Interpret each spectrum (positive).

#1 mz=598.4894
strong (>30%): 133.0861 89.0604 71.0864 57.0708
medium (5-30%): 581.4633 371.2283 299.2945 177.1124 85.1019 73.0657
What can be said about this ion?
[M+NH4]+ of C31H64O9; a weak lead is CCCCCCCCCCCCCCCOCCOCCOCCOCCOCCOCCOCCOCCO or something close to it. Class: Organooxygen compounds. CE 27.5.
Peak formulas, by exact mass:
- m/z 581.4633 C31H65O9+ (NH3 lost)
- m/z 371.2283 C16H35O9+
- m/z 299.2945 C19H39O2+
- m/z 85.1019 C6H13+
- m/z 73.0657 C4H9O+
- m/z 71.0864 C5H11+
- m/z 57.0708 C4H9+
Possible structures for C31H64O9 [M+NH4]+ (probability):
- 0.63 CCCCCCCCCCCCCCCOCCOCCOCCOCCOCCOCCOCCOCCO
- 0.37 other

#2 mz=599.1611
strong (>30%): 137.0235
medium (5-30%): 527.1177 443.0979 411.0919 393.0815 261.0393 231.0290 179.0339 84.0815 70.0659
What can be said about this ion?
By mass alone: 84.0815 C5H10N+. CE 27.5.

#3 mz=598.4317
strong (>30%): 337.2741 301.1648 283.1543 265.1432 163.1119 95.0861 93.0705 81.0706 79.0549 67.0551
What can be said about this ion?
Best ion formula, uncertain: C33H60NO8+. CE 27.5.
Peak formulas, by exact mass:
- m/z 337.2741 C21H37O3+
- m/z 301.1648 C15H25O6+
- m/z 283.1543 C15H23O5+
- m/z 163.1119 C11H15O+
- m/z 95.0861 C7H11+
- m/z 93.0705 C7H9+
- m/z 81.0706 C6H9+
- m/z 79.0549 C6H7+
- m/z 67.0551 C5H7+

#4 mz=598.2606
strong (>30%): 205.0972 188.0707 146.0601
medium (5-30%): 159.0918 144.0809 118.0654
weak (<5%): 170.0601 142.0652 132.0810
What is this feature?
By mass alone: 159.0918 C10H11N2+, 146.0601 C9H8NO+, 144.0809 C10H10N+, 118.0654 C8H8N+. Formula candidates: C27H40N3O12+, score 0.42. CE 27.5.

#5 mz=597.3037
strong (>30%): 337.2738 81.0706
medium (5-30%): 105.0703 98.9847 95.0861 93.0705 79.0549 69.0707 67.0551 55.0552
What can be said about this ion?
A weak lead: LPI 18:2, C27H49O12P, [M+H]+. CE 27.5.
Peak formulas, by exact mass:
- m/z 337.2738 C21H37O3+
- m/z 105.0703 C8H9+
- m/z 98.9847 H4O4P+
- m/z 95.0861 C7H11+
- m/z 93.0705 C7H9+
- m/z 81.0706 C6H9+
- m/z 79.0549 C6H7+
- m/z 69.0707 C5H9+
- m/z 67.0551 C5H7+
- m/z 55.0552 C4H7+

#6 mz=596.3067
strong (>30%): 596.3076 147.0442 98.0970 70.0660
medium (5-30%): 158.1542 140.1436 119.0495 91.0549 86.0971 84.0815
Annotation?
By mass alone: 158.1542 C9H20NO+, 140.1436 C9H18N+, 98.0970 C6H12N+, 91.0549 C7H7+, 86.0971 C5H12N+, 84.0815 C5H10N+. CE 27.5.

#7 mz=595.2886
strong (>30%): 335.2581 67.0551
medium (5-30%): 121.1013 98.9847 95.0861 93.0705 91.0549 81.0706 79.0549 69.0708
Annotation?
Probably LPI 18:3, C27H47O12P, as [M+H]+. CE 27.5.
Peak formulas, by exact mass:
- m/z 335.2581 C21H35O3+
- m/z 121.1013 C9H13+
- m/z 98.9847 H4O4P+
- m/z 95.0861 C7H11+
- m/z 93.0705 C7H9+
- m/z 91.0549 C7H7+
- m/z 81.0706 C6H9+
- m/z 79.0549 C6H7+
- m/z 69.0708 C5H9+
- m/z 67.0551 C5H7+

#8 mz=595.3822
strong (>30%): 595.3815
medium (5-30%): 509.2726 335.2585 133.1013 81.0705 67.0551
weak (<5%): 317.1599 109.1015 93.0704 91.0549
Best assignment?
By mass alone: 133.1013 C10H13+, 109.1015 C8H13+, 93.0704 C7H9+, 91.0549 C7H7+, 81.0705 C6H9+. Formula candidates: C31H56NaO9+, score 0.33. CE 27.5.

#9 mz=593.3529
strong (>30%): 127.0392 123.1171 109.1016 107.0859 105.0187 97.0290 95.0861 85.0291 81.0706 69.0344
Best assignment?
By mass alone: 127.0392 C6H7O3+, 123.1171 C9H15+, 109.1016 C8H13+, 107.0859 C8H11+, 105.0187 C3H5O4+, 97.0290 C5H5O2+, 95.0861 C7H11+, 85.0291 C4H5O2+, 81.0706 C6H9+. CE 27.5.

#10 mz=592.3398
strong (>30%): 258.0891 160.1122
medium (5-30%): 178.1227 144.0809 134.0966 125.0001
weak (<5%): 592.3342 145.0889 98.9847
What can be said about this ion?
Formula candidates: C32H51NO7P+, score 0.90. Top candidate: [M+H]+ of C32H50NO7P. Under C32H51NO7P+: assigned ions: 258.0891 C11H17NO4P+, 178.1227 C11H16NO+, 160.1122 C11H14N+, 144.0809 C10H10N+, 134.0966 C9H12N+, 125.0001 C2H6O4P+. CE 27.5.

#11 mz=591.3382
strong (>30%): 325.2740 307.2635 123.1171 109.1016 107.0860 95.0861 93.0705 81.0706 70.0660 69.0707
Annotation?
By mass alone: 123.1171 C9H15+, 109.1016 C8H13+, 107.0860 C8H11+, 95.0861 C7H11+, 93.0705 C7H9+, 81.0706 C6H9+. CE 27.5.

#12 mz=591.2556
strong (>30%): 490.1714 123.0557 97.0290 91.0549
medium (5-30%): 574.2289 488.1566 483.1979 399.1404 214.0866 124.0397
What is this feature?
By mass alone: 124.0397 C6H6NO2+, 123.0557 C6H7N2O+, 97.0290 C5H5O2+, 91.0549 C7H7+. Formula candidates: C29H39N2O11+, score 0.50. CE 27.5.

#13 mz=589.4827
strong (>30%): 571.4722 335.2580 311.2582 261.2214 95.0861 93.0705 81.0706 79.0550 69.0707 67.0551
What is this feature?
The ion is C37H65O5+. CE 27.5.
Peak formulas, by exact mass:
- m/z 571.4722 C37H63O4+ (H2O lost)
- m/z 311.2582 C19H35O3+
- m/z 261.2214 C18H29O+
- m/z 95.0861 C7H11+
- m/z 93.0705 C7H9+
- m/z 81.0706 C6H9+
- m/z 79.0550 C6H7+
- m/z 69.0707 C5H9+
- m/z 67.0551 C5H7+

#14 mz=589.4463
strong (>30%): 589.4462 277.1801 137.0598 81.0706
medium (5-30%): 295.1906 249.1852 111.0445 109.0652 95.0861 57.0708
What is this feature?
Formula candidates: C36H61O6+, score 0.83. Under C36H61O6+: fragment formulas: 295.1906 C17H27O4+, 277.1801 C17H25O3+, 249.1852 C16H25O2+, 137.0598 C8H9O2+, 111.0445 C6H7O2+, 109.0652 C7H9O+, 95.0861 C7H11+, 81.0706 C6H9+, 57.0708 C4H9+. CE 27.5.

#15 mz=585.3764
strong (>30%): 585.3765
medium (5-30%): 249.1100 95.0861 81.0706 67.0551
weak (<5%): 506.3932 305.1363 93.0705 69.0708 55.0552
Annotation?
Likely formula C33H54O7 ([M+Na]+, ion C33H54NaO7+). CE 27.5.
Peak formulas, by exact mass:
- m/z 585.3765 C33H54NaO7+ precursor
- m/z 305.1363 C15H22NaO5+
- m/z 249.1100 C12H18NaO4+
- m/z 95.0861 C7H11+
- m/z 93.0705 C7H9+
- m/z 81.0706 C6H9+
- m/z 69.0708 C5H9+
- m/z 67.0551 C5H7+
- m/z 55.0552 C4H7+

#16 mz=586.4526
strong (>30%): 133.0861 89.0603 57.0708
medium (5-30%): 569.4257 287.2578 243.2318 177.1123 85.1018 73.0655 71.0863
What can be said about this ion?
[M+NH4]+ of C29H60O10; a weak lead is CCCCCCCCCCCOCCOCCOCCOCCOCCOCCOCCOCCOCCO or something close to it. CE 27.5.
Peak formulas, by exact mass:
- m/z 243.2318 C15H31O2+
- m/z 177.1123 C8H17O4+
- m/z 133.0861 C6H13O3+
- m/z 89.0603 C4H9O2+
- m/z 85.1018 C6H13+
- m/z 73.0655 C4H9O+
- m/z 71.0863 C5H11+
- m/z 57.0708 C4H9+
Possible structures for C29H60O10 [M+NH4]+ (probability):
- 0.62 CCCCCCCCCCCOCCOCCOCCOCCOCCOCCOCCOCCOCCO
- 0.38 other

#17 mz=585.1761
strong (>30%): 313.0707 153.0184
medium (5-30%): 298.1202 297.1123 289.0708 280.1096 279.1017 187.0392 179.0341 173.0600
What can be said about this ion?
Likely formula C33H28O10 ([M+H]+, ion C33H29O10+). CE 27.5.
Peak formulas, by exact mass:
- m/z 313.0707 C17H13O6+
- m/z 298.1202 C18H18O4+•
- m/z 297.1123 C18H17O4+
- m/z 289.0708 C15H13O6+
- m/z 280.1096 C18H16O3+•
- m/z 279.1017 C18H15O3+
- m/z 187.0392 C11H7O3+
- m/z 179.0341 C9H7O4+
- m/z 173.0600 C11H9O2+
- m/z 153.0184 C7H5O4+

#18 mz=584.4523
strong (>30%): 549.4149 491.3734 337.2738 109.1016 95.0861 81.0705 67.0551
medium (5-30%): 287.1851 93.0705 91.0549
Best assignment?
Likely formula C33H58O7 ([M+NH4]+, ion C33H62NO7+). CE 27.5.
Peak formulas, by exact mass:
- m/z 491.3734 C30H51O5+ (C3H11NO2 lost)
- m/z 337.2738 C21H37O3+
- m/z 109.1016 C8H13+
- m/z 95.0861 C7H11+
- m/z 93.0705 C7H9+
- m/z 91.0549 C7H7+
- m/z 81.0705 C6H9+
- m/z 67.0551 C5H7+

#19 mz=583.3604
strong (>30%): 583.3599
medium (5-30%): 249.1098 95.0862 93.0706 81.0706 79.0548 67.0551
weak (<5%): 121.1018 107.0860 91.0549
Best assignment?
Likely formula C33H52O7 ([M+Na]+, ion C33H52NaO7+). CE 27.5.
Peak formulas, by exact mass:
- m/z 583.3599 C33H52NaO7+ precursor
- m/z 249.1098 C12H18NaO4+
- m/z 121.1018 C9H13+
- m/z 107.0860 C8H11+
- m/z 95.0862 C7H11+
- m/z 93.0706 C7H9+
- m/z 91.0549 C7H7+
- m/z 81.0706 C6H9+
- m/z 79.0548 C6H7+
- m/z 67.0551 C5H7+

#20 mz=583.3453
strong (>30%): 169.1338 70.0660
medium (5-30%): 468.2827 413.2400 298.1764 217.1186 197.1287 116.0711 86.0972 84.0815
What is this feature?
Best ion formula, uncertain: C27H47N6O8+. CE 27.5.
Peak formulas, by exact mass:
- m/z 468.2827 C22H38N5O6+
- m/z 413.2400 C19H33N4O6+
- m/z 298.1764 C14H24N3O4+
- m/z 217.1186 C9H17N2O4+
- m/z 197.1287 C10H17N2O2+
- m/z 169.1338 C9H17N2O+
- m/z 116.0711 C5H10NO2+
- m/z 86.0972 C5H12N+
- m/z 84.0815 C5H10N+
- m/z 70.0660 C4H8N+

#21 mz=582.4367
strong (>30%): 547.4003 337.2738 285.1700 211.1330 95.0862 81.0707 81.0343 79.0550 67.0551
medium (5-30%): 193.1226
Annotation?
Best ion formula, uncertain: C33H60NO7+. CE 27.5.
Peak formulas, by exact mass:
- m/z 547.4003 C33H55O6+ (H2O + NH3 lost)
- m/z 337.2738 C21H37O3+
- m/z 285.1700 C15H25O5+
- m/z 211.1330 C12H19O3+
- m/z 193.1226 C12H17O2+
- m/z 95.0862 C7H11+
- m/z 81.0707 C6H9+
- m/z 81.0343 C5H5O+
- m/z 79.0550 C6H7+
- m/z 67.0551 C5H7+

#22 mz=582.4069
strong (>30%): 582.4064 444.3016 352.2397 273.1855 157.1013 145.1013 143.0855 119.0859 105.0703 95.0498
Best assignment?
By mass alone: 157.1013 C12H13+, 145.1013 C11H13+, 143.0855 C11H11+, 119.0859 C9H11+, 105.0703 C8H9+, 95.0498 C6H7O+. CE 27.5.

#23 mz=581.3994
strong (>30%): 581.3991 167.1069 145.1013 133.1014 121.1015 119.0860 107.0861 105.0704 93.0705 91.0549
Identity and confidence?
Likely formula C40H52O3 ([M+H]+, ion C40H53O3+). CE 27.5.
Peak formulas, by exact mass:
- m/z 581.3991 C40H53O3+ precursor
- m/z 167.1069 C10H15O2+
- m/z 145.1013 C11H13+
- m/z 133.1014 C10H13+
- m/z 121.1015 C9H13+
- m/z 119.0860 C9H11+
- m/z 107.0861 C8H11+
- m/z 105.0704 C8H9+
- m/z 93.0705 C7H9+
- m/z 91.0549 C7H7+

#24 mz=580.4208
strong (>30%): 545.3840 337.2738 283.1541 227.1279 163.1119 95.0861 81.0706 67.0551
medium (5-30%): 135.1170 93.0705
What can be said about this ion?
Best ion formula, uncertain: C33H58NO7+. CE 27.5.
Peak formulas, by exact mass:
- m/z 545.3840 C33H53O6+ (H2O + NH3 lost)
- m/z 337.2738 C21H37O3+
- m/z 283.1541 C15H23O5+
- m/z 227.1279 C12H19O4+
- m/z 163.1119 C11H15O+
- m/z 135.1170 C10H15+
- m/z 95.0861 C7H11+
- m/z 93.0705 C7H9+
- m/z 81.0706 C6H9+
- m/z 67.0551 C5H7+

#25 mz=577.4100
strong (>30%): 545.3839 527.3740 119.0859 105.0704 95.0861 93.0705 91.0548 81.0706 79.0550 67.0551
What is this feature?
Likely formula C34H56O7 ([M+H]+, ion C34H57O7+). CE 27.5.
Peak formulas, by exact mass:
- m/z 545.3839 C33H53O6+ (CH4O lost)
- m/z 527.3740 C33H51O5+ (CH6O2 lost)
- m/z 119.0859 C9H11+
- m/z 105.0704 C8H9+
- m/z 95.0861 C7H11+
- m/z 93.0705 C7H9+
- m/z 91.0548 C7H7+
- m/z 81.0706 C6H9+
- m/z 79.0550 C6H7+
- m/z 67.0551 C5H7+

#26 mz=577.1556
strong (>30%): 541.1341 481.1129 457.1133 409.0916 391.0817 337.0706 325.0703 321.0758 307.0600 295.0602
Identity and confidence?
Not annotated. CE 27.5.

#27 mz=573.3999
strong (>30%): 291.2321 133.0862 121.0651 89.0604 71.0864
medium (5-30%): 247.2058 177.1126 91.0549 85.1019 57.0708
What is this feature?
[M+H]+ of C31H56O9; a weak lead is CCCCCCCCCc1ccc(OCCOCCOCCOCCOCCOCCOCCOCCO)cc1 or something close to it. CE 27.5.
Peak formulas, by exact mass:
- m/z 291.2321 C19H31O2+
- m/z 247.2058 C17H27O+
- m/z 121.0651 C8H9O+
- m/z 91.0549 C7H7+
- m/z 85.1019 C6H13+
- m/z 71.0864 C5H11+
- m/z 57.0708 C4H9+
Possible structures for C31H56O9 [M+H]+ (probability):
- 0.25 CCCCCCCCCc1ccc(OCCOCCOCCOCCOCCOCCOCCOCCO)cc1
- 0.06 CCCCCCC(C)(C)c1ccc(OCCOCCOCCOCCOCCOCCOCCOCCO)cc1
- 0.03 CCC(C)CCC(CC)c1ccc(OCCOCCOCCOCCOCCOCCOCCOCCO)cc1
- 0.66 other

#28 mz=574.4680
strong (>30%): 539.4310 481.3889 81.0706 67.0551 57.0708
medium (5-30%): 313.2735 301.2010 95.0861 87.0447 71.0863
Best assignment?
Best ion formula, uncertain: C32H64NO7+. CE 27.5.
Peak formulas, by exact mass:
- m/z 539.4310 C32H59O6+ (H2O + NH3 lost)
- m/z 481.3889 C29H53O5+ (C3H11NO2 lost)
- m/z 301.2010 C16H29O5+
- m/z 95.0861 C7H11+
- m/z 87.0447 C4H7O2+
- m/z 81.0706 C6H9+
- m/z 71.0863 C5H11+
- m/z 67.0551 C5H7+
- m/z 57.0708 C4H9+

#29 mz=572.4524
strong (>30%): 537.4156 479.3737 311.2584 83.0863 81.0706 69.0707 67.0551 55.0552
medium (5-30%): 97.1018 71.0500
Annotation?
Best ion formula, uncertain: C32H62NO7+. CE 27.5.
Peak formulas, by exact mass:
- m/z 537.4156 C32H57O6+ (H2O + NH3 lost)
- m/z 479.3737 C29H51O5+ (C3H11NO2 lost)
- m/z 311.2584 C19H35O3+
- m/z 97.1018 C7H13+
- m/z 83.0863 C6H11+
- m/z 81.0706 C6H9+
- m/z 71.0500 C4H7O+
- m/z 69.0707 C5H9+
- m/z 67.0551 C5H7+
- m/z 55.0552 C4H7+

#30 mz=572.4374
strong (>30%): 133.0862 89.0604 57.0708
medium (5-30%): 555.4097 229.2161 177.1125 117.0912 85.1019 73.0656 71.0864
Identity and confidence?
[M+NH4]+ of C28H58O10; a weak lead is CCCCCCCCCCOCCOCCOCCOCCOCCOCCOCCOCCOCCO or something close to it. CE 27.5.
Peak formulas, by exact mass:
- m/z 229.2161 C14H29O2+
- m/z 177.1125 C8H17O4+
- m/z 133.0862 C6H13O3+
- m/z 117.0912 C6H13O2+
- m/z 89.0604 C4H9O2+
- m/z 85.1019 C6H13+
- m/z 73.0656 C4H9O+
- m/z 71.0864 C5H11+
- m/z 57.0708 C4H9+
Possible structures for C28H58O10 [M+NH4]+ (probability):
- 0.52 CCCCCCCCCCOCCOCCOCCOCCOCCOCCOCCOCCOCCO
- 0.04 CC(C)CCCCCCCOCCOCCOCCOCCOCCOCCOCCOCCOCCO
- 0.44 other

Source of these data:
Organism listed for the study: Sedum alfredii
MS platform: Q Exactive
Study: Reference metabolome of Sedum alfredii, several tissues, redundant spectra removed
